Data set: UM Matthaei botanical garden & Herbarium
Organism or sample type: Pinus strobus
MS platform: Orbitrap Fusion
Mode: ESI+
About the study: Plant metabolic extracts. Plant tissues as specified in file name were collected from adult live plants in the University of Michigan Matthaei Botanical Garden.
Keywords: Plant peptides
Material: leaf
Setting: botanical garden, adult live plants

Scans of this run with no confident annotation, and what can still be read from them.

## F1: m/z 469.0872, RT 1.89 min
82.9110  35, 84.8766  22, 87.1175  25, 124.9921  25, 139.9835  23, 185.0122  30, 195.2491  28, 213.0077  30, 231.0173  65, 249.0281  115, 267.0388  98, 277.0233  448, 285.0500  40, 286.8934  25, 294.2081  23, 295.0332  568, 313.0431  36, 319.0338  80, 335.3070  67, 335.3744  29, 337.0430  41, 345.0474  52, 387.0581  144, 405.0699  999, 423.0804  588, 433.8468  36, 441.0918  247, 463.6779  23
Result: Precursor loses CO to 441.0918, CH2O2 to 423.0804, CH2O2 + H2O to 405.0699. No confident formula. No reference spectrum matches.

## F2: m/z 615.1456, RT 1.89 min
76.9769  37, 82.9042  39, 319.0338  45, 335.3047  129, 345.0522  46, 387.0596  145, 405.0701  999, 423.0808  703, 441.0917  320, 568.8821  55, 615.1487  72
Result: Formula candidates: C28H27N2O14+ (77% of fragment height). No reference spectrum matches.

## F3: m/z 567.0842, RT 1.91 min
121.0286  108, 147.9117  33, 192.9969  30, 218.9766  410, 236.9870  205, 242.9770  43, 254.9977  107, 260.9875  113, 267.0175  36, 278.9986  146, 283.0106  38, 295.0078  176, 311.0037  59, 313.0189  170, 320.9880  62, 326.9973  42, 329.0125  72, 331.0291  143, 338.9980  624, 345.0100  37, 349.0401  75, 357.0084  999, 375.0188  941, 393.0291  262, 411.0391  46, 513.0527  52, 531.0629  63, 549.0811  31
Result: Formula candidates: C20H23O19+ (97% of fragment height). Top candidate: [M+H]+ of C20H22O19. If C20H23O19+: assigned ions: 531.0629 C20H19O17+, 513.0527 C20H17O16+, 411.0391 C13H15O15+, 393.0291 C13H13O14+, 375.0188 C13H11O13+, 357.0084 C13H9O12+, 349.0401 C12H13O12+, 338.9980 C13H7O11+, 331.0291 C12H11O11+, 329.0125 C12H9O11+, 326.9973 C12H7O11+, 313.0189 C12H9O10+, 311.0037 C12H7O10+, 295.0078 C12H7O9+, 278.9986 C8H7O11+, 260.9875 C8H5O10+, 254.9977 C6H7O11+, 236.9870 C6H5O10+, 121.0286 C7H5O2+. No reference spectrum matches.

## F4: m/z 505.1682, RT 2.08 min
60.9299  22, 71.0054  23, 71.9381  29, 82.9192  30, 98.1342  30, 127.0287  28, 185.0410  28, 203.0519  349 "C6H12NaO6+", 277.0382  31, 310.0743  28, 325.1066  26 "C17H18NaO5+", 335.2309  58, 335.2684  106, 335.3326  27, 505.1671  999 "C23H30NaO11+ precursor"
Result: [M+Na]+ of C23H30O11; probably Hovetrichoside A, COc1cc(C(CO)C(OC2OC(CO)C(O)C(O)C2O)c2ccc(O)c(OC)c2)ccc1O or a near isomer.
Structure candidates for C23H30O11 [M+Na]+, most likely first: Hovetrichoside A, COc1cc(C(CO)C(OC2OC(CO)C(O)C(O)C2O)c2ccc(O)c(OC)c2)ccc1O (0.20); something else (0.80)

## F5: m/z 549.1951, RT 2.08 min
81.0918  32, 82.9157  41, 100.0461  30, 111.9172  29, 295.1342  31 "C19H19O3+", 325.7758  37, 335.2543  121, 358.3109  34, 365.1207  39 "C16H22NaO8+", 387.1037  126 "C18H20NaO8+", 387.1426  134 "C19H24NaO7+", 549.1957  999 "C25H34NaO12+ precursor"
Result: Tentative composition C25H34NaO12+.

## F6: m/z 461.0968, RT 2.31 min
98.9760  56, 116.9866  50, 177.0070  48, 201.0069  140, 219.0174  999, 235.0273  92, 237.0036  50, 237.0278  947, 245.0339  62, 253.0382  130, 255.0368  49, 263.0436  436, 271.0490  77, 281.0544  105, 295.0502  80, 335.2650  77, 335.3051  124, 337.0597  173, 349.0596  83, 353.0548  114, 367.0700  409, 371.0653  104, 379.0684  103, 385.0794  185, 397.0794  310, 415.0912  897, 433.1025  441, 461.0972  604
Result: Likely metal adduct ion.

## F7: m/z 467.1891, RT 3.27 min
52.9137  47, 62.0564  52, 69.0616  54, 155.0697  146 "C8H11O3+", 156.0739  74, 287.1225  86, 305.1354  784 "C15H22NaO5+", 335.1961  126, 335.2355  136, 335.3046  56, 424.0089  68, 467.1911  999 "C21H32NaO10+ precursor"
Result: Likely formula C21H32O10 ([M+Na]+, ion C21H32NaO10+). This scan alone may not settle the call.

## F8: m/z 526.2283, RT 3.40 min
85.0290  27, 137.0597  170 "C8H9O2+", 149.0596  31, 151.0753  194 "C9H11O2+", 167.1066  23, 175.0753  105 "C11H11O2+", 193.0859  24, 271.0963  96 "C16H15O4+", 273.1119  102 "C16H17O4+", 299.1275  302 "C18H19O4+", 317.1381  999 "C18H21O5+"
Result: [M+NH4]+ of C25H32O11; a weak lead is 4,7'-Epoxy-3'-methoxy-4',5,9,9'-lignanetetrol 9'-glucoside, COc1cc(C2Oc3c(O)cc(CCCO)cc3C2COC2OC(CO)C(O)C(O)C2O)ccc1O or something close to it. Class: 2-arylbenzofuran flavonoids.
Structure candidates for C25H32O11 [M+NH4]+, most likely first: 4,7'-Epoxy-3'-methoxy-4',5,9,9'-lignanetetrol 9'-glucoside, COc1cc(C2Oc3c(O)cc(CCCO)cc3C2COC2OC(CO)C(O)C(O)C2O)ccc1O (0.28); Massonianoside D, COc1cc(C2Oc3c(O)cc(CCCO)cc3C2CO)ccc1OC1OC(CO)C(O)C(O)C1O (0.04); something else (0.68)

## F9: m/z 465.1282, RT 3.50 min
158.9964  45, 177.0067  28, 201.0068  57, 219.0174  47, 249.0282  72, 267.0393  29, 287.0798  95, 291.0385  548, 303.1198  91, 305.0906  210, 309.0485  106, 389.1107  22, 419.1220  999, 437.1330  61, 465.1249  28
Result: Likely metal adduct ion.

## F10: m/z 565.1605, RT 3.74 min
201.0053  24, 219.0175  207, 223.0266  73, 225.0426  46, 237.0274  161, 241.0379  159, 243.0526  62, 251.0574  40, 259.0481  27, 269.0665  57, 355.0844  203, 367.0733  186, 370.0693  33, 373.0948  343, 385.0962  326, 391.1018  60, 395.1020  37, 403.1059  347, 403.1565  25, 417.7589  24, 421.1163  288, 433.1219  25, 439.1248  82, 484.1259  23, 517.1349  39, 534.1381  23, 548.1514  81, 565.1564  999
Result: Precursor loses C6H12O6 to 385.0962. Formula candidates: C32H25N2O8+ (90% of fragment height). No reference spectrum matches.

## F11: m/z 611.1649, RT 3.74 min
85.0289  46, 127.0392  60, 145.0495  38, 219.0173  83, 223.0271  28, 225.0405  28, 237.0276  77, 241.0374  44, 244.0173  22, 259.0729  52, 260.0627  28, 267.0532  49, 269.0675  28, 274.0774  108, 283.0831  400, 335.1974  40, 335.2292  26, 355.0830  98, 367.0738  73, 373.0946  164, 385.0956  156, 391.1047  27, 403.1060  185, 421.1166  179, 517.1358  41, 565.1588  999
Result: Precursor loses CH2O2 to 565.1588. By mass alone: 127.0392 C6H7O3+. Formula candidates: C33H27N2O10+ (100% of fragment height). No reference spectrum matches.

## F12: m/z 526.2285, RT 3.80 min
85.0288  21, 137.0596  165 "C8H9O2+", 149.0595  32, 151.0753  193 "C9H11O2+", 175.0752  111 "C11H11O2+", 193.0857  22, 271.0962  96 "C16H15O4+", 273.1118  114 "C16H17O4+", 299.1274  310 "C18H19O4+", 317.1379  999 "C18H21O5+"
Result: [M+NH4]+ of C25H32O11; a weak lead is 4,7'-Epoxy-3'-methoxy-4',5,9,9'-lignanetetrol 9'-glucoside, COc1cc(C2Oc3c(O)cc(CCCO)cc3C2COC2OC(CO)C(O)C(O)C2O)ccc1O or something close to it. Class: 2-arylbenzofuran flavonoids.
Structure candidates for C25H32O11 [M+NH4]+, most likely first: 4,7'-Epoxy-3'-methoxy-4',5,9,9'-lignanetetrol 9'-glucoside, COc1cc(C2Oc3c(O)cc(CCCO)cc3C2COC2OC(CO)C(O)C(O)C2O)ccc1O (0.28); Massonianoside D, COc1cc(C2Oc3c(O)cc(CCCO)cc3C2CO)ccc1OC1OC(CO)C(O)C(O)C1O (0.04); something else (0.68)

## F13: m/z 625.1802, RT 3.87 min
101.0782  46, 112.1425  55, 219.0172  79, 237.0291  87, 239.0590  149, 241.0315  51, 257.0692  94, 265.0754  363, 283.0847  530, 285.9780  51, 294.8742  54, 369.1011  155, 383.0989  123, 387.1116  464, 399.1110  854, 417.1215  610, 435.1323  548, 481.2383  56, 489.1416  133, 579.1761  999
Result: Likely siloxane background ion. This scan alone may not settle the call.

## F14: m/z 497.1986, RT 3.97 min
50.0670  24, 73.0289  42 "C3H5O2+", 81.0340  31, 82.9019  35, 105.1036  32, 110.0220  34, 131.0492  492 "C9H7O+", 137.0598  226 "C8H9O2+", 147.0439  77 "C9H7O2+", 149.0605  81 "C9H9O2+", 151.0748  80 "C9H11O2+", 161.0584  46, 162.0672  62, 163.0751  999 "C10H11O2+", 164.0786  131, 173.8710  31, 175.0752  157 "C11H11O2+", 193.0860  493 "C11H13O3+", 285.1125  48 "C17H17O4+", 299.1276  88 "C18H19O4+", 300.1212  38, 311.1282  52, 317.1371  166 "C18H21O5+", 483.7313  39
Result: Tentative composition C24H33O11+. This ion alone may not settle the call.

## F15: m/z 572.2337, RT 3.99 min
133.0645  23, 137.0597  244 "C8H9O2+", 147.0438  21, 149.0594  40, 153.0547  33, 161.0594  238 "C10H9O2+", 162.0670  68, 163.0754  46 "C10H11O2+", 179.0700  58 "C10H11O3+", 195.0651  77 "C10H11O4+", 203.0701  444 "C12H11O3+", 221.0806  480 "C12H13O4+", 233.0803  146 "C13H13O4+", 285.1118  432 "C17H17O4+", 295.0956  27, 297.1112  110 "C18H17O4+", 309.1121  54 "C19H17O4+", 325.1060  98, 327.1222  999, 339.1217  75, 345.1330  523 "C19H21O6+", 357.1323  114
Result: Likely formula C26H34O13 ([M+NH4]+, ion C26H38NO13+).

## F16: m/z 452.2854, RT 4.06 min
83.0497  32, 85.0290  57 "C4H5O2+", 101.0600  820 "C5H9O2+", 109.1014  195 "C8H13+", 127.1118  999 "C8H15O+", 151.1113  72 "C10H15O+", 169.1219  41 "C10H17O2+", 209.1534  541 "C13H21O2+", 227.1643  136 "C13H23O3+", 245.1012  24, 291.0383  35, 389.2156  47 "C19H33O8+", 411.1992  84, 452.2870  29 "C21H42NO9+ precursor"
Result: Tentative composition C21H42NO9+. This ion alone may not settle the call.

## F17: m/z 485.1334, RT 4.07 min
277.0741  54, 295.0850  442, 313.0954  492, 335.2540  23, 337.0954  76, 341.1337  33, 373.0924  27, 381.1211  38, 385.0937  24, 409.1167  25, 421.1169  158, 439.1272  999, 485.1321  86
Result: Precursor loses CH2O2 to 439.1272, CH2O2 + H2O to 421.1169. No confident formula. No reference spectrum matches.

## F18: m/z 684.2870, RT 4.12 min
71.0498  77 "C4H7O+", 85.0288  117 "C4H5O2+", 121.0286  387 "C7H5O2+", 129.0548  74 "C6H9O3+", 137.0232  999 "C7H5O3+", 137.0597  277 "C8H9O2+", 149.0600  125 "C9H9O2+", 151.0750  380 "C9H11O2+", 163.0753  204 "C10H11O2+", 175.0751  276 "C11H11O2+", 177.0903  160 "C11H13O2+", 271.0955  175 "C16H15O4+", 299.1276  863 "C18H19O4+", 301.1432  310 "C18H21O4+", 317.1386  331 "C18H21O5+", 319.1517  82, 329.1393  74 "C19H21O5+", 331.1176  103 "C18H19O6+", 335.2267  74, 335.2630  78, 391.1540  174, 409.1658  180, 419.1462  160, 427.1730  110, 437.1591  454, 455.1691  567, 473.1806  323 "C25H29O9+", 491.1871  139
Result: Tentative composition C32H46NO15+.

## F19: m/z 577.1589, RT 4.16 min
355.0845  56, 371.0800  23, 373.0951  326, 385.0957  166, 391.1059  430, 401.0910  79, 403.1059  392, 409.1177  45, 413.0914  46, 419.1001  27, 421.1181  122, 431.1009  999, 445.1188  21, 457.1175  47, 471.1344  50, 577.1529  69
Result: Precursor loses C6H10O4 to 431.1009. Formula candidates: C24H35O12P2+ (100% of fragment height); C24H33O14S+ (96% of fragment height). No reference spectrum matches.
